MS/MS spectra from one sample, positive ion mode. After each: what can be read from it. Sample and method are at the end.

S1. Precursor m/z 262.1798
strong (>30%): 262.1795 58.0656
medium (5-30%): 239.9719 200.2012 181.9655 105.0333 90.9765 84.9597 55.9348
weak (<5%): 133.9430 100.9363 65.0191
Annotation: The ion is C16H24NO2+. This scan alone may not settle the call. RT 10.0 min.

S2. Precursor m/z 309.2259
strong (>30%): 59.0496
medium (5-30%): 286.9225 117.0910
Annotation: Tentatively PPG (5), CC(O)COC(C)COC(C)COC(C)COC(C)CO (C15H32O6, [M+H]+). Estimated probability 0.51. RT 10.1 min.
Ranked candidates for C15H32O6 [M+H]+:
- PPG (5), CC(O)COC(C)COC(C)COC(C)COC(C)CO: 0.51
- CC(O)COC(C)COCC(C)OCC(C)OCC(C)O: 0.07
- not listed: 0.42
Peak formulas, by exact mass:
- m/z 117.0910 C6H13O2+
- m/z 59.0496 C3H7O+

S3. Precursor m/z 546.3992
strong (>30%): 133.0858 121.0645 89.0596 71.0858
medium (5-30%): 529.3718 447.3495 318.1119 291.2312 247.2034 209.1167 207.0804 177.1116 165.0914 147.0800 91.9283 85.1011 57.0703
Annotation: Tentatively CCCCCCCCCc1ccc(OCCOCCOCCOCCOCCOCCOCCO)cc1 or a related isomer (C29H52O8, [M+NH4]+). Class: Phenol ethers. Estimated probability 0.53. RT 10.6 min.
Ranked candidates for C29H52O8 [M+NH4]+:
- CCCCCCCCCc1ccc(OCCOCCOCCOCCOCCOCCOCCO)cc1: 0.31
- CCCCCCC(C)(C)c1ccc(OCCOCCOCCOCCOCCOCCOCCO)cc1: 0.06
- CCC(C)CCC(CC)c1ccc(OCCOCCOCCOCCOCCOCCOCCO)cc1: 0.05
- CC(C)CCCCCCc1ccc(OCCOCCOCCOCCOCCOCCOCCO)cc1: 0.03
- not listed: 0.55
Peak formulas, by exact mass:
- m/z 529.3718 C29H53O8+
- m/z 291.2312 C19H31O2+
- m/z 209.1167 C12H17O3+
- m/z 207.0804 C15H11O+
- m/z 165.0914 C10H13O2+
- m/z 147.0800 C10H11O+
- m/z 121.0645 C8H9O+
- m/z 85.1011 C6H13+
- m/z 71.0858 C5H11+
- m/z 57.0703 C4H9+

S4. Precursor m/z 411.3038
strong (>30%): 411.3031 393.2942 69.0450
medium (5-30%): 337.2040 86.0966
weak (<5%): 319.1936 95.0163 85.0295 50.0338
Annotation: Losses from the precursor: H2O to 393.2942. RT 10.2 min.

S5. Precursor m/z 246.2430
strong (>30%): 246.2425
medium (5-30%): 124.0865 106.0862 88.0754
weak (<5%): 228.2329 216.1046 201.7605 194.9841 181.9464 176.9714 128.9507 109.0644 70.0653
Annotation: The ion is C14H32NO2+. RT 10.1 min.

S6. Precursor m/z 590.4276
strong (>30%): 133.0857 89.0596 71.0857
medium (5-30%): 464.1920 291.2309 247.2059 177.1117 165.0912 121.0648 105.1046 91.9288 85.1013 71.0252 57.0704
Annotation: Tentatively CCCCCCCCCc1ccc(OCCOCCOCCOCCOCCOCCOCCOCCO)cc1 or a related isomer (C31H56O9, [M+NH4]+). Class: Phenol ethers. Estimated probability 0.53. RT 10.5 min.
Ranked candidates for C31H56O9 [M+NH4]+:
- CCCCCCCCCc1ccc(OCCOCCOCCOCCOCCOCCOCCOCCO)cc1: 0.30
- CCCCCCC(C)(C)c1ccc(OCCOCCOCCOCCOCCOCCOCCOCCO)cc1: 0.07
- CCC(C)CCC(CC)c1ccc(OCCOCCOCCOCCOCCOCCOCCOCCO)cc1: 0.03
- not listed: 0.60
Peak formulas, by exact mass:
- m/z 291.2309 C19H31O2+
- m/z 247.2059 C17H27O+
- m/z 165.0912 C10H13O2+
- m/z 121.0648 C8H9O+
- m/z 85.1013 C6H13+
- m/z 71.0857 C5H11+
- m/z 57.0704 C4H9+

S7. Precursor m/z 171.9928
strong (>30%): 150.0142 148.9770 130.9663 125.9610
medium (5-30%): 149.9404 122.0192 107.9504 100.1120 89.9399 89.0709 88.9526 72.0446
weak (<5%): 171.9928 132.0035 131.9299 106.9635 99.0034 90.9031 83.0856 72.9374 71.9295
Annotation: Reads as inorganic or metal-containing ion. Estimated probability 0.80. RT 10.1 min.

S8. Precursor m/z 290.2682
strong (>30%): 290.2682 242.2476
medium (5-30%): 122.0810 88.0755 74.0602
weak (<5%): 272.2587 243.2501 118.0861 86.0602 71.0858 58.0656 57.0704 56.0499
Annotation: Tentatively N,N-bis(2-hydroxyethyl)dodecan-1-amine oxide, CCCCCCCCCCCC[N+]([O-])(CCO)CCO or a related isomer (C16H35NO3, [M+H]+). Class: Organonitrogen compounds. Estimated probability 0.51. RT 10.2 min.
Ranked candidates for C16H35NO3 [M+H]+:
- N,N-bis(2-hydroxyethyl)dodecan-1-amine oxide, CCCCCCCCCCCC[N+]([O-])(CCO)CCO: 0.31
- not listed: 0.69
Peak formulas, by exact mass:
- m/z 290.2682 C16H36NO3+ precursor
- m/z 272.2587 C16H34NO2+
- m/z 242.2476 C15H32NO+
- m/z 122.0810 C4H12NO3+
- m/z 118.0861 C5H12NO2+
- m/z 88.0755 C4H10NO+
- m/z 74.0602 C3H8NO+
- m/z 71.0858 C5H11+
- m/z 58.0656 C3H8N+
- m/z 57.0704 C4H9+
- m/z 56.0499 C3H6N+

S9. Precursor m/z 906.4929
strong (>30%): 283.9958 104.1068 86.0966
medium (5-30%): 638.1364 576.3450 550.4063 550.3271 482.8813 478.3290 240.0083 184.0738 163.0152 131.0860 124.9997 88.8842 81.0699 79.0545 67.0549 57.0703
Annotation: No confident match or formula. RT 10.5 min.

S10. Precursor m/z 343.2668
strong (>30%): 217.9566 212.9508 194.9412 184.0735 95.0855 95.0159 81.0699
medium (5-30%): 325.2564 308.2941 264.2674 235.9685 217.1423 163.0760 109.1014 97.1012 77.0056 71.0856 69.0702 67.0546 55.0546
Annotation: Losses from the precursor: H2O to 325.2564. RT 10.2 min.

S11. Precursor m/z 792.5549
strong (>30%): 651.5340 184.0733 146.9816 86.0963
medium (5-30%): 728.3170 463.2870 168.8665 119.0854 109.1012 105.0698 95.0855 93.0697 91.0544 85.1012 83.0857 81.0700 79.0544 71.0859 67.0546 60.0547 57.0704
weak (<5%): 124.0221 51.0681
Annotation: Ion formula probably C45H79NO8P+. Class: Glycerophospholipids. Estimated probability 0.85. RT 10.3 min.
Peak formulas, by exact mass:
- m/z 651.5340 C43H71O4+
- m/z 184.0733 C5H15NO4P+
- m/z 119.0854 C9H11+
- m/z 109.1012 C8H13+
- m/z 105.0698 C8H9+
- m/z 95.0855 C7H11+
- m/z 93.0697 C7H9+
- m/z 91.0544 C7H7+
- m/z 86.0963 C5H12N+
- m/z 85.1012 C6H13+
- m/z 83.0857 C6H11+
- m/z 81.0700 C6H9+
- m/z 79.0544 C6H7+
- m/z 71.0859 C5H11+
- m/z 67.0546 C5H7+
- m/z 57.0704 C4H9+

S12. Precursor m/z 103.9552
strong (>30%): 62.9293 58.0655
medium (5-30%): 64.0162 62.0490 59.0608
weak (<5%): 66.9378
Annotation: Unknown. RT 10.6 min.

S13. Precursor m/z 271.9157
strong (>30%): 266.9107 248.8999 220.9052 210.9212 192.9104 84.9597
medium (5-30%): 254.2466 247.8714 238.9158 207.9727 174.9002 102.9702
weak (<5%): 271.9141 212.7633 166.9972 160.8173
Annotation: Reads as inorganic or metal-containing ion. Estimated probability 0.80. RT 10.1 min.

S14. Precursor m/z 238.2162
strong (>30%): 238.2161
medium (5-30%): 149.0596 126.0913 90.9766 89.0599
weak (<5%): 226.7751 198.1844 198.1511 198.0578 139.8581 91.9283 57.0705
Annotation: Ion formula probably C15H28NO+. RT 10.4 min.

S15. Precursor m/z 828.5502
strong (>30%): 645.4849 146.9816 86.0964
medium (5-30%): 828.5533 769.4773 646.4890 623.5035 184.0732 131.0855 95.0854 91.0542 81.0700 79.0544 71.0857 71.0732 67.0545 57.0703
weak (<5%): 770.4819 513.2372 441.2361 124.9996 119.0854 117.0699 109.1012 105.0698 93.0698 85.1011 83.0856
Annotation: C46H80NNaO8P+; most likely C46H80NO8P as [M+Na]+. No structure assigned. Class: Glycerophospholipids. Estimated probability 0.84. RT 10.6 min.
Peak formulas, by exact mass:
- m/z 828.5533 C46H80NNaO8P+ precursor
- m/z 769.4773 C43H71NaO8P+
- m/z 146.9816 C2H5NaO4P+
- m/z 131.0855 C10H11+
- m/z 119.0854 C9H11+
- m/z 95.0854 C7H11+
- m/z 93.0698 C7H9+
- m/z 91.0542 C7H7+
- m/z 86.0964 C5H12N+
- m/z 85.1011 C6H13+
- m/z 83.0856 C6H11+
- m/z 81.0700 C6H9+
- m/z 79.0544 C6H7+
- m/z 71.0857 C5H11+
- m/z 67.0545 C5H7+
- m/z 57.0703 C4H9+

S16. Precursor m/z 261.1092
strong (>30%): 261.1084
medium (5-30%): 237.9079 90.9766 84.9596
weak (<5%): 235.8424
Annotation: Ion formula probably C13H18NaO4+. The call may need more than this one scan. RT 10.3 min.

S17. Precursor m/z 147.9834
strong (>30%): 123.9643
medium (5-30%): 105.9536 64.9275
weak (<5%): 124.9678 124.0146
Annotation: Reads as inorganic or metal-containing ion. Estimated probability 0.80. RT 10.3 min.

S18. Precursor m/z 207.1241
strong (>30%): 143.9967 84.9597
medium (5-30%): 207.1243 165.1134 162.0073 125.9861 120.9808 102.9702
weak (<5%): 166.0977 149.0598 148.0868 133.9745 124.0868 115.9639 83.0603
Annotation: Ion formula probably C10H15N4O+. The call may need more than this one scan. Some main peaks are unassigned, so the spectrum may be mixed. RT 10.1 min.

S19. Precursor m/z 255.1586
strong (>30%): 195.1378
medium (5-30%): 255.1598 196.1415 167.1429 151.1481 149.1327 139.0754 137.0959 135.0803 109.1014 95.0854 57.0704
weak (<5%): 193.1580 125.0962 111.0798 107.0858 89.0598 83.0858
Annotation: C14H23O4+; most likely C14H22O4 as [M+H]+. No structure assigned. Estimated probability 0.90. RT 10.3 min.
Peak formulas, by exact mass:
- m/z 255.1598 C14H23O4+ precursor
- m/z 195.1378 C12H19O2+
- m/z 167.1429 C11H19O+
- m/z 151.1481 C11H19+
- m/z 149.1327 C11H17+
- m/z 139.0754 C8H11O2+
- m/z 137.0959 C9H13O+
- m/z 135.0803 C9H11O+
- m/z 109.1014 C8H13+
- m/z 95.0854 C7H11+
- m/z 57.0704 C4H9+

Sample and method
Mass spectrometer: Q Exactive
Run details: method: Kinetex 1.3 um C18; run type: blank
Title: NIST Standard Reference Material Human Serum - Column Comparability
